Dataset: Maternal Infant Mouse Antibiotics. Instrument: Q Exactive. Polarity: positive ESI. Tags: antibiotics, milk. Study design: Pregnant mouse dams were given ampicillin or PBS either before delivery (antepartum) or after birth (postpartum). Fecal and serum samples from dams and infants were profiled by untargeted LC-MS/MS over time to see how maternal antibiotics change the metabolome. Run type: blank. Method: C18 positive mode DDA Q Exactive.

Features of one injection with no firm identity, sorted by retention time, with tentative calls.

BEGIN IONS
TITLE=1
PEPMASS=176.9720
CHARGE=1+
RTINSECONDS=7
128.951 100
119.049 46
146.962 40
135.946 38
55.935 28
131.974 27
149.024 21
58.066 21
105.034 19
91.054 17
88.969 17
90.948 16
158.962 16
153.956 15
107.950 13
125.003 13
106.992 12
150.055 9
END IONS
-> Reads as inorganic or metal-containing ion.

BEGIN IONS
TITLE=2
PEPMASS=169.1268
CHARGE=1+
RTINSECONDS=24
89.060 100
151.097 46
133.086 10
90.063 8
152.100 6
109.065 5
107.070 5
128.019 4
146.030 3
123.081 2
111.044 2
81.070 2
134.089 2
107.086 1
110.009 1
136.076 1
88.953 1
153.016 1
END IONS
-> Likely Triethylene glycol, OCCOCCOCCO (C6H14O4, [M+NH4]+). The selected precursor is its M+1 isotope peak.

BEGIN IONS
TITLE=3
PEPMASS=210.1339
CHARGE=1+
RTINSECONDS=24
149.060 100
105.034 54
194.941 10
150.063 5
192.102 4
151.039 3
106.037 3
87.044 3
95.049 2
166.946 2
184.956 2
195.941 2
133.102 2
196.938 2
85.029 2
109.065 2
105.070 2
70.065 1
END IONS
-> Ion formula probably C8H20NO5+. Another ion of the same compound would help confirm this. Much of the strong signal is not assigned to this ion.

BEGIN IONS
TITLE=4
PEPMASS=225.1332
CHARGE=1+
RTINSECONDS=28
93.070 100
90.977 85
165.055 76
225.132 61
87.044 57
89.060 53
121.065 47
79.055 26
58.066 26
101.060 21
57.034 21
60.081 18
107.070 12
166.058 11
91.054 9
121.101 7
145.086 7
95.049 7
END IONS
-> Small ions: 107.070 C4H11O3+, 89.060 C4H9O2+, 60.081 C3H10N+, 58.066 C3H8N+, 57.034 C3H5O+. No formula scored well. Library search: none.

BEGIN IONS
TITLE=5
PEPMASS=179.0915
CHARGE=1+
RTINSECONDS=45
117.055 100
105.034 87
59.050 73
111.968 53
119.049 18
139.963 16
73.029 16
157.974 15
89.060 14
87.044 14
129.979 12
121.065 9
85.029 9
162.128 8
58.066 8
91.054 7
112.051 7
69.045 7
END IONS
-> Ion C7H15O5+, likely [M+H]+ of C7H14O5; structure open.
Assigned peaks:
  59.050: C3H7O+
  73.029: C3H5O2+
  85.029: C4H5O2+ (loss of C3H10O3)
  87.044: C4H7O2+ (loss of C3H8O3)
  89.060: C4H9O2+ (loss of C3H6O3)
  117.055: C5H9O3+ (loss of C2H6O2)

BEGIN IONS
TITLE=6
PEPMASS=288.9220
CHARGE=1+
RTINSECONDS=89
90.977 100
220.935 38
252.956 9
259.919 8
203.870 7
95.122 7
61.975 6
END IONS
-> Reads as inorganic or metal-containing ion.

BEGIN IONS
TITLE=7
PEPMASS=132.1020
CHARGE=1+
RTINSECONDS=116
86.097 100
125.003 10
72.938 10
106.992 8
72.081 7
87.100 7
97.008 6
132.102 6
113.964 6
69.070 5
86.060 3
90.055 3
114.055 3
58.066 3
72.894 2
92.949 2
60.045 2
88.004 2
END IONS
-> Ion C6H14NO2+, likely [M+H]+ of C6H13NO2; structure open. A better scan would help confirm this.
Assigned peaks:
  69.070: C5H9+ (loss of CH5NO2)
  72.081: C4H10N+ (loss of C2H4O2)
  86.097: C5H12N+ (loss of CH2O2)
  132.102: C6H14NO2+ (precursor)
Chance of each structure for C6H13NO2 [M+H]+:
  Isoleucine, CCC(C)C(N)C(=O)O: 9%
  Leucine, CC(C)CC(N)C(=O)O: 9%
  2-(propylamino)propanoic acid, CCCNC(C)C(=O)O: 3%
  something else: 79%

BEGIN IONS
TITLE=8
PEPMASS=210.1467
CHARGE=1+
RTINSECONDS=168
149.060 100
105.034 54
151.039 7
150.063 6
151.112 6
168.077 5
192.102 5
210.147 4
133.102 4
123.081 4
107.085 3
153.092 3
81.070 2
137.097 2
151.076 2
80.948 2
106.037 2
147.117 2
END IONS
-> Ion formula C10H21NNaO2+; adduct and structure open. Another ion of the same compound would help confirm this. Much of the strong signal is not assigned to this ion.

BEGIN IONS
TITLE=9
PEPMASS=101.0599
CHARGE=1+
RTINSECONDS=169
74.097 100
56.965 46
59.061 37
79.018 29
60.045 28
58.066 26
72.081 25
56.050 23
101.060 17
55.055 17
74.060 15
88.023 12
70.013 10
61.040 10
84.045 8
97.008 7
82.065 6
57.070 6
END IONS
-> Ion formula probably C5H9O2+. Possibly formed in the source. Much of the strong signal is not assigned to this ion.

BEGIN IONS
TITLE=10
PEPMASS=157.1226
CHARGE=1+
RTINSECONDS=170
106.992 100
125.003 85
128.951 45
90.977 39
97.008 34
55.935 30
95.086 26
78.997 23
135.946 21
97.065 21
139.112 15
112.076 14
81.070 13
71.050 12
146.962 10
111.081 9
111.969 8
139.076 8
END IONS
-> Ion C9H17O2+, likely [M+H]+ of C9H16O2; structure open. Much of the strong signal is not assigned to this ion.

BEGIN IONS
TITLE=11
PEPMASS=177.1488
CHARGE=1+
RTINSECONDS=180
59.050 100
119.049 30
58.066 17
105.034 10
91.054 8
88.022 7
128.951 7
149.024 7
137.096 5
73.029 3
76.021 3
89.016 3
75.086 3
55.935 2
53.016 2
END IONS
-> Ion C9H21O3+, likely [M+H]+ of C9H20O3; structure open. Likely class: Organooxygen compounds.
Assigned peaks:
  59.050: C3H7O+
Chance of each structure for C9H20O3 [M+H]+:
  1-(1-propoxypropan-2-yloxy)propan-2-ol, CCCOCC(C)OCC(C)O: 21%
  something else: 79%

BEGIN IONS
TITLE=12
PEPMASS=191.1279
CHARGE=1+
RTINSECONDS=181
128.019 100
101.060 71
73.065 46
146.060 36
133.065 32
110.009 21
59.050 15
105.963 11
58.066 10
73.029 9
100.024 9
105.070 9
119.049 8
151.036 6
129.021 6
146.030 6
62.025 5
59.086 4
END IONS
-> Ion C9H19O4+, likely [M+H]+ of C9H18O4; structure open. Much of the strong signal is not assigned to this ion.

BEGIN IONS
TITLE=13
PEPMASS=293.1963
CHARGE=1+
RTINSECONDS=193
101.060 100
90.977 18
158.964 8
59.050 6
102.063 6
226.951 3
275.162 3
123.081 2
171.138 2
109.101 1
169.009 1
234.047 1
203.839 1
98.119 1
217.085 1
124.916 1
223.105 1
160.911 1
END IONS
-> Ion C14H29O6+, likely [M+H]+ of C14H28O6; structure open.
Assigned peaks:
  59.050: C3H7O+
  101.060: C5H9O2+

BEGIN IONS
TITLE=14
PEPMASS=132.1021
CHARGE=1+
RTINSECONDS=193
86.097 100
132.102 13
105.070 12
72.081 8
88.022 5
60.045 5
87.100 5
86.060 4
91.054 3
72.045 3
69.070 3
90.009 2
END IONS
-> Tentatively Leucine, CC(C)CC(N)C(=O)O or a related isomer (C6H13NO2, [M+H]+).
Assigned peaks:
  60.045: C2H6NO+ (loss of C4H8O)
  72.081: C4H10N+ (loss of C2H4O2)
  86.060: C4H8NO+ (loss of C2H6O)
  86.097: C5H12N+ (loss of CH2O2)
  132.102: C6H14NO2+ (precursor)
Chance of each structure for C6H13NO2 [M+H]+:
  Leucine, CC(C)CC(N)C(=O)O: 68%
  Isoleucine, CCC(C)C(N)C(=O)O: 5%
  something else: 27%

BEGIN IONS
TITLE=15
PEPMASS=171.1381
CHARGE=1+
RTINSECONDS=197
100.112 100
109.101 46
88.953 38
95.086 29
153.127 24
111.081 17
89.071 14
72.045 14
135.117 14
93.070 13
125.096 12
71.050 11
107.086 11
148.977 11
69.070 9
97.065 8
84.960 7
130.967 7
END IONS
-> Ion C10H19O2+, likely [M+H]+ of C10H18O2; structure open.

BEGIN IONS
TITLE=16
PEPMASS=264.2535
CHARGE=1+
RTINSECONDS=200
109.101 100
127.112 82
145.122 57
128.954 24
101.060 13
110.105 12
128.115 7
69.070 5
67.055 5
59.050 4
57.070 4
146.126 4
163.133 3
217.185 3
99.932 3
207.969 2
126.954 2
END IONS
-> Ion C14H34NO3+, likely [M+NH4]+ of C14H30O3; structure open.
Assigned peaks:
  57.070: C4H9+
  59.050: C3H7O+
  67.055: C5H7+
  69.070: C5H9+
  101.060: C5H9O2+
  109.101: C8H13+
  127.112: C8H15O+
  145.122: C8H17O2+

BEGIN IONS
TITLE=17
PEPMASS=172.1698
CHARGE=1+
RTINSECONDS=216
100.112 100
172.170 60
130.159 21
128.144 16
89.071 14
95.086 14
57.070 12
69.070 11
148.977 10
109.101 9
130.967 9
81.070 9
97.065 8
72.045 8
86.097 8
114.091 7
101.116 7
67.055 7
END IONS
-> Ion C10H22NO+, likely [M+H]+ of C10H21NO; structure open.
Assigned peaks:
  57.070: C4H9+
  67.055: C5H7+
  69.070: C5H9+
  72.045: C3H6NO+
  81.070: C6H9+ (loss of C4H13NO)
  86.097: C5H12N+ (loss of C5H10O)
  95.086: C7H11+ (loss of C3H11NO)
  100.112: C6H14N+ (loss of C4H8O)
  109.101: C8H13+ (loss of C2H9NO)
  114.091: C6H12NO+ (loss of C4H10)
  128.144: C8H18N+ (loss of C2H4O)
  130.159: C8H20N+ (loss of C2H2O)
  172.170: C10H22NO+ (precursor)
Chance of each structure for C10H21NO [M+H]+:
  N,N-Dibutylacetamide, CCCCN(CCCC)C(C)=O: 17%
  something else: 83%

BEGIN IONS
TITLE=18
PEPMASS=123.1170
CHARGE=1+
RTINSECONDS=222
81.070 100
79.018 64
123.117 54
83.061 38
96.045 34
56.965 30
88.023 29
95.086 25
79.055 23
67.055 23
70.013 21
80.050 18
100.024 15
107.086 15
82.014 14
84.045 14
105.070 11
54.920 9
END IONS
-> Ion formula C9H15+; adduct and structure open.

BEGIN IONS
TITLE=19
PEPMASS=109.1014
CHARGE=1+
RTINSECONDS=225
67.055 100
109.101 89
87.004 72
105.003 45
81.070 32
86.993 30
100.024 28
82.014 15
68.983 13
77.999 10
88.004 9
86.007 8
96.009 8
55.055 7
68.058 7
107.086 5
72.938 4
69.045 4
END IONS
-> Ion formula C8H13+; adduct and structure open. Possibly formed in the source.

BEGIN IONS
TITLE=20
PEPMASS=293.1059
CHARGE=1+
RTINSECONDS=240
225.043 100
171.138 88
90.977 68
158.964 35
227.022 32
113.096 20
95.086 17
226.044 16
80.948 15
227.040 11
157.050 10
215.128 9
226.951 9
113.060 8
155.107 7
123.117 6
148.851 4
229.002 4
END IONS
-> Neutral losses: C5H8 to 225.043. Small ions: 171.138 C10H19O2+, 157.050 C7H9O4+, 155.107 C9H15O2+, 123.117 C9H15+, 113.096 C7H13O+, 113.060 C6H9O2+, 95.086 C7H11+. No formula scored well. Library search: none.

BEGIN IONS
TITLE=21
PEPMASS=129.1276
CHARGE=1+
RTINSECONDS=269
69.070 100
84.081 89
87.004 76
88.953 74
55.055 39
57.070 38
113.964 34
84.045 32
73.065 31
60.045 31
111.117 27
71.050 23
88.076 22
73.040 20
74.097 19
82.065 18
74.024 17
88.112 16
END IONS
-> Neutral losses: H2O to 111.117, C4H8 to 73.065. Small ions: 111.117 C8H15+, 88.112 C5H14N+, 84.081 C5H10N+, 74.097 C4H12N+, 73.065 C4H9O+, 71.050 C4H7O+, 69.070 C5H9+, 57.070 C4H9+, 55.055 C4H7+. No formula scored well. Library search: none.

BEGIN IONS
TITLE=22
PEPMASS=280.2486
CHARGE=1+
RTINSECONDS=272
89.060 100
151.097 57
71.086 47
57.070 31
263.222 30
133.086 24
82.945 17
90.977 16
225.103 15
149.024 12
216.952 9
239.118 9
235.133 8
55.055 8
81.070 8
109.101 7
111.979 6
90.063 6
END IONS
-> Tentatively 2-[2-(2-octoxyethoxy)ethoxy]ethanol, CCCCCCCCOCCOCCOCCO (C14H30O4, [M+NH4]+).
Assigned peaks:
  55.055: C4H7+
  57.070: C4H9+
  71.086: C5H11+
  81.070: C6H9+
  109.101: C8H13+
  151.097: C6H15O4+
  263.222: C14H31O4+ (loss of NH3)
Chance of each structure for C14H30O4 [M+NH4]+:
  2-[2-(2-octoxyethoxy)ethoxy]ethanol, CCCCCCCCOCCOCCOCCO: 54%
  2-[2-[2-(2-ethylhexoxy)ethoxy]ethoxy]ethanol, CCCCC(CC)COCCOCCOCCO: 3%
  something else: 43%

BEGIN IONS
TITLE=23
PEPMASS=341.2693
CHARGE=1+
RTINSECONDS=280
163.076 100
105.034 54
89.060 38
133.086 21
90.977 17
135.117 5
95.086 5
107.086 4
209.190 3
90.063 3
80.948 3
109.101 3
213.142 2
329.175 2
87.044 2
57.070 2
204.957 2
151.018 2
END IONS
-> Ion formula probably C20H37O4+. Another ion of the same compound would help confirm this.
Assigned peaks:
  95.086: C7H11+
  105.034: C7H5O+
  135.117: C10H15+
  163.076: C10H11O2+

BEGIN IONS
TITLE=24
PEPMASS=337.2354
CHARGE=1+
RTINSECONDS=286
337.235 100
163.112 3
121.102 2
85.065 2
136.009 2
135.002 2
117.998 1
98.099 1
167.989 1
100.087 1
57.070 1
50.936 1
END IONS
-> Ion formula probably C18H34NaO4+. A better scan would help confirm this.

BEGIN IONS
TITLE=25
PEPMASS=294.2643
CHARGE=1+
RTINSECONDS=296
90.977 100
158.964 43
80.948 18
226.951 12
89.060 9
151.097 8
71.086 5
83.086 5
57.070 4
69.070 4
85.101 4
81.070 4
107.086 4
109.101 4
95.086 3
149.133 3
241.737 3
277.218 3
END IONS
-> Ion C15H36NO4+, likely [M+NH4]+ of C15H32O4; structure open. Much of the strong signal is not assigned to this ion.
